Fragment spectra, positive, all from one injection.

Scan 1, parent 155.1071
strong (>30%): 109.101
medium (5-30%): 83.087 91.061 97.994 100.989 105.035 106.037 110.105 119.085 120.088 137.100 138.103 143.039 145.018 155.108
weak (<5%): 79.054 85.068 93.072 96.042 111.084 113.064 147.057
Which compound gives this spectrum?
Likely formula C9H14O2 ([M+H]+, ion C9H15O2+). It comes off at 3.4 min.
Peaks:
  79.054 C6H7+ (C3H8O2 lost)
  83.087 C6H11+ (C3H4O2 lost)
  109.101 C8H13+ (CH2O2 lost)
  119.085 C9H11+ (2 H2O lost)
  155.108 precursor
Candidates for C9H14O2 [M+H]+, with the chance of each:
  Boschnialactone, CC1CCC2CC(=O)OCC12, p=0.09
  (2-Hydroxymethyl-cyclohexyl)-acetic acid lactone, O=C1CC2CCCCC2CO1, p=0.03
  not listed, p=0.88

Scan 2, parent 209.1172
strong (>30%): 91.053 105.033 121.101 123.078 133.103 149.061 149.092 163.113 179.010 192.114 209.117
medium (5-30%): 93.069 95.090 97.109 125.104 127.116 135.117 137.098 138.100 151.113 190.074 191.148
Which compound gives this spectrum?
Composition C12H17O3+; not identified further. Much of the strong signal is not assigned to this ion. It comes off at 3.8 min.

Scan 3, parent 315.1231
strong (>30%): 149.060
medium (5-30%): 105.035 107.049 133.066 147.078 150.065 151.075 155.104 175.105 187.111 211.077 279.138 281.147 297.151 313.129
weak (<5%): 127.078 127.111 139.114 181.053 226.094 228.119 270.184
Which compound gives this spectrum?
Ion formula probably C18H19O5+. It comes off at 3.6 min.
Peaks:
  107.049 C7H7O+
  133.066 C9H9O+
  149.060 C9H9O2+
  151.075 C9H11O2+
  187.111 C13H15O+
  211.077 C14H11O2+
Candidates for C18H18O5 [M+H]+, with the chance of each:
  Diethylene glycol dibenzoate, O=C(OCCOCCOC(=O)c1ccccc1)c1ccccc1, p=0.31
  not listed, p=0.69

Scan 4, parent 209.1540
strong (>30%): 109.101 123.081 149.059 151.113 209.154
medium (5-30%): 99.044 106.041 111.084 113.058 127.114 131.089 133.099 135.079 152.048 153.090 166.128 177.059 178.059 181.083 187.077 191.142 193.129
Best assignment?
Composition C13H21O2+; not identified further. It comes off at 3.0 min.

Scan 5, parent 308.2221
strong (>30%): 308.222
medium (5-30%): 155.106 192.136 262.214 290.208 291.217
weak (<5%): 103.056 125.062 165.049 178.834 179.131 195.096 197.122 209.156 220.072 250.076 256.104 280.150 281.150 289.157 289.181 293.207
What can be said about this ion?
Ion formula probably C18H30NO3+. It comes off at 3.8 min.

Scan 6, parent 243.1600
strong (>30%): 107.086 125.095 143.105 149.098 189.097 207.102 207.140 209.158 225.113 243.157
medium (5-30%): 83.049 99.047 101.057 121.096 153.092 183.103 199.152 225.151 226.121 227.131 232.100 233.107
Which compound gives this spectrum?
Ion formula probably C13H23O4+. Much of the strong signal is not assigned to this ion. It comes off at 3.0 min.

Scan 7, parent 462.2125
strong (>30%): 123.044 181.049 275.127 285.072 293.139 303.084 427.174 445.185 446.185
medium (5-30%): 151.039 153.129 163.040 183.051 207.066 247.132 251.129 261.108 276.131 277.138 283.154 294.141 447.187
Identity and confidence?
Ion formula probably C24H32NO8+. It comes off at 2.9 min.
Peaks:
  123.044 C7H7O2+
  151.039 C8H7O3+
  163.040 C9H7O3+
  181.049 C9H9O4+
  207.066 C11H11O4+
  247.132 C15H19O3+
  251.129 C14H19O4+
  275.127 C16H19O4+
  283.154 C15H23O5+
  293.139 C16H21O5+
  303.084 C16H15O6+
  427.174 C24H27O7+ (H2O + NH3 lost)
  445.185 C24H29O8+ (NH3 lost)
  446.185 C23H28NO8+ (CH4 lost)

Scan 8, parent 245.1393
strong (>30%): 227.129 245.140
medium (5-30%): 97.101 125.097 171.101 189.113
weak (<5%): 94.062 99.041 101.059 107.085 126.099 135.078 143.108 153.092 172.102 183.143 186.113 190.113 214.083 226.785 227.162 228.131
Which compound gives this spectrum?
Composition C12H21O5+; not identified further. It comes off at 3.1 min.
Peaks:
  97.101 C7H13+
  101.059 C5H9O2+
  107.085 C8H11+
  125.097 C8H13O+
  143.108 C8H15O2+
  153.092 C9H13O2+ (C3H8O3 lost)
  171.101 C9H15O3+ (C3H6O2 lost)
  189.113 C9H17O4+ (C3H4O lost)
  227.129 C12H19O4+ (H2O lost)
  245.140 precursor

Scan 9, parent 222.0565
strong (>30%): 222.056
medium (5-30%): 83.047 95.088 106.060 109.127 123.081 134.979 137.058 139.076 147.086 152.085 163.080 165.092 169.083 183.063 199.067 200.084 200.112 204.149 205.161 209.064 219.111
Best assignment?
Composition C9H13NNaO2S+; not identified further. Another ion of the same compound would help confirm this. It comes off at 3.9 min.

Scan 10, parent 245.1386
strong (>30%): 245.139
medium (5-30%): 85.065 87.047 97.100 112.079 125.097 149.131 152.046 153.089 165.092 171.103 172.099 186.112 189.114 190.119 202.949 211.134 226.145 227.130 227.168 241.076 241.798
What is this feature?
Composition C12H21O5+; not identified further. This scan alone may not settle the call. It comes off at 3.0 min.

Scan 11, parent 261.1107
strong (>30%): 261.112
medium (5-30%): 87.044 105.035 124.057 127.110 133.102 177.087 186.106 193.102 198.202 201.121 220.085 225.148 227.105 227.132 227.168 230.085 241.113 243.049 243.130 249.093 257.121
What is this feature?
Ion formula probably C13H18NaO4+. Another ion of the same compound would help confirm this. Much of the strong signal is not assigned to this ion. It comes off at 3.5 min.

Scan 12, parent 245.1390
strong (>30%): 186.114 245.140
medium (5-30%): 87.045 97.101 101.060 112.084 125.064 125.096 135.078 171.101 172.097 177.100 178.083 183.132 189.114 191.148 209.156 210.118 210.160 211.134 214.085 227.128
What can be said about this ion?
Ion formula probably C12H21O5+. This scan alone may not settle the call. It comes off at 3.0 min.

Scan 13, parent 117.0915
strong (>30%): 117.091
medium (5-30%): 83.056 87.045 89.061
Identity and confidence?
Likely formula C6H12O2 ([M+H]+, ion C6H13O2+). This scan alone may not settle the call. It comes off at 3.5 min.
Peaks:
  87.045 C4H7O2+ (C2H6 lost)
  89.061 C4H9O2+ (C2H4 lost)
  117.091 precursor
Candidates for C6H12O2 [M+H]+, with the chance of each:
  hexanoate, CCCCCC(=O)O, p=0.34
  Methyl pentanoate, CCCCC(=O)OC, p=0.10
  2-ethylbutyric acid, CCC(CC)C(=O)O, p=0.06
  4-Methylvaleric acid, CC(C)CCC(=O)O, p=0.04
  2-Methylvaleric Acid, CCCC(C)C(=O)O, p=0.04
  not listed, p=0.42

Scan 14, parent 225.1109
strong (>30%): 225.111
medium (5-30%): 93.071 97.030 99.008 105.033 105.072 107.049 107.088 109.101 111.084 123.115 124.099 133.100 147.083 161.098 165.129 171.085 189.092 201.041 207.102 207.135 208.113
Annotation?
Composition C10H18NaO4+; not identified further. Another ion of the same compound would help confirm this. It comes off at 3.6 min.

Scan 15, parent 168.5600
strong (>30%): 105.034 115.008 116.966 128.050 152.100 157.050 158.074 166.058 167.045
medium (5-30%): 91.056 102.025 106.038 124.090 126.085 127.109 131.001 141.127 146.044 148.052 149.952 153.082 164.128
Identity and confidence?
Formula: undetermined. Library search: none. It comes off at 4.0 min.

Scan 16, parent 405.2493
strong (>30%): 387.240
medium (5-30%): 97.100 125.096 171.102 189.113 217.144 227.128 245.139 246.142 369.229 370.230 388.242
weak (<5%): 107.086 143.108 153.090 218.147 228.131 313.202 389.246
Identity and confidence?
Ion formula probably C20H37O8+. It comes off at 4.3 min.
Peaks:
  97.100 C7H13+
  125.096 C8H13O+
  171.102 C9H15O3+
  189.113 C9H17O4+
  217.144 C11H21O4+
  227.128 C12H19O4+
  245.139 C12H21O5+
  369.229 C20H33O6+ (2 H2O lost)
  387.240 C20H35O7+ (H2O lost)

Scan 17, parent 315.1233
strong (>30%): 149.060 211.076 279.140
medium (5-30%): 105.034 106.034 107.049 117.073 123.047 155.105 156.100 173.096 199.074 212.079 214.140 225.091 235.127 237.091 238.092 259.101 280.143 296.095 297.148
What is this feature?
Likely formula C18H18O5 ([M+H]+, ion C18H19O5+). It comes off at 3.5 min.
Peaks:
  105.034 C7H5O+
  107.049 C7H7O+
  149.060 C9H9O2+
  173.096 C12H13O+
  199.074 C13H11O2+
  211.076 C14H11O2+
  225.091 C15H13O2+ (C3H6O3 lost)
  237.091 C16H13O2+ (C2H6O3 lost)
Candidates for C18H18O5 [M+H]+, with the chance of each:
  Diethylene glycol dibenzoate, O=C(OCCOCCOC(=O)c1ccccc1)c1ccccc1, p=0.21
  2,2'-[Oxybis(2,1-ethanediyloxy)]dibenzaldehyde, O=Cc1ccccc1OCCOCCOc1ccccc1C=O, p=0.03
  not listed, p=0.76

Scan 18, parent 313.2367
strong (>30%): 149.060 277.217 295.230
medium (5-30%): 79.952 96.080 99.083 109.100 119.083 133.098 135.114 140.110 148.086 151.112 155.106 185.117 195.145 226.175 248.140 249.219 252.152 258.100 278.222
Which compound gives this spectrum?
Ion formula probably C18H33O4+. It comes off at 4.3 min.

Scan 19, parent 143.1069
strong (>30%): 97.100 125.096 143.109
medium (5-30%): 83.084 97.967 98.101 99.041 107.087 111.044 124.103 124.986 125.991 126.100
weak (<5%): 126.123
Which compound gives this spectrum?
Precursor loses H2O to 125.096, CH2O2 to 97.100. Tentative formulas, best first: C8H15O2+, score 0.90. Top candidate: [M+H]+ of C8H14O2. Assuming C8H15O2+: peaks explained: 125.096 C8H13O+, 97.100 C7H13+, 83.084 C6H11+. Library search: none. It comes off at 3.4 min.

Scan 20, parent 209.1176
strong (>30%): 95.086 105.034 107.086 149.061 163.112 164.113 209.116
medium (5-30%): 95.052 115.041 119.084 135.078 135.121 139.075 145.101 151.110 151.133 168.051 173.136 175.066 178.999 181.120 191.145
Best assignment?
Composition C12H17O3+; not identified further. It comes off at 3.8 min.

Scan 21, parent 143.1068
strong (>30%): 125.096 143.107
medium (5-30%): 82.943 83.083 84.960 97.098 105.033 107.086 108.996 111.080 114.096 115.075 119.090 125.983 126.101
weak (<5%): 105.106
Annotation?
Likely formula C8H14O2 ([M+H]+, ion C8H15O2+). It comes off at 3.5 min.

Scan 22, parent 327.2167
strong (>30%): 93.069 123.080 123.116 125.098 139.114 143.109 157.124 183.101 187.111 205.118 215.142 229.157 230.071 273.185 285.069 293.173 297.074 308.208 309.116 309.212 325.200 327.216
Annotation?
Ion formula probably C18H31O5+. This scan alone may not settle the call. Much of the strong signal is not assigned to this ion. It comes off at 3.4 min.

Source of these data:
Organism: Homo sapiens
Mass spectrometer: maXis (Bruker Daltonics maXis series)
Preparation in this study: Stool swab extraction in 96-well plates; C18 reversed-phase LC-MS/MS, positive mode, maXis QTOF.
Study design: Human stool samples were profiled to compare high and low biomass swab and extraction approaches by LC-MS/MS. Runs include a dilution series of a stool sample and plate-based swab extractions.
Material: human stool
Dataset: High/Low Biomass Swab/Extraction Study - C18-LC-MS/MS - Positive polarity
Keywords: HighBiomass, LowBiomass
Accession: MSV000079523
